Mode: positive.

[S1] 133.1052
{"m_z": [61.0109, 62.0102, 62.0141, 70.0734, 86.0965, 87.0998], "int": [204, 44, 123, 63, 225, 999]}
Precursor loses CH2O2 to 87.0998. tR 81 s.

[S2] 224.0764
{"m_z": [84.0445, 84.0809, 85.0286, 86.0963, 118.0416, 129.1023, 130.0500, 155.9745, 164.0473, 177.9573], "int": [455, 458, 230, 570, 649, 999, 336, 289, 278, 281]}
Composition C7H14NO7+; not identified further. A better scan would help confirm this. Some main peaks are unassigned, so the spectrum may be mixed. tR 79 s.

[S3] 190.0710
{"m_z": [86.0601, 126.0550, 130.0500, 154.0499], "int": [246, 83, 142, 999], "annotation": ["C4H8NO+ loss of C3H4O4", "C6H8NO2+ loss of CH2O2 + H2O", "C5H8NO3+ loss of C2H4O2", "C7H8NO3+ loss of 2 H2O"]}
Likely formula C7H11NO5 ([M+H]+, ion C7H12NO5+). Likely class: Carboxylic acids and derivatives. tR 87 s.
Structure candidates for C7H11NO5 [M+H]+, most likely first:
- 4-[(2-carboxyacetyl)amino]butanoic acid, O=C(O)CCCNC(=O)CC(=O)O (in silico), p=0.16
- O=C(O)CCCNC(=O)C(=O)CO (in silico), p=0.03
- other, p=0.81

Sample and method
Sample origin: Arabidopsis thaliana
Mass spectrometer: Q Exactive
Genotype: tt4-2 mutant expressing kava CHS
Study: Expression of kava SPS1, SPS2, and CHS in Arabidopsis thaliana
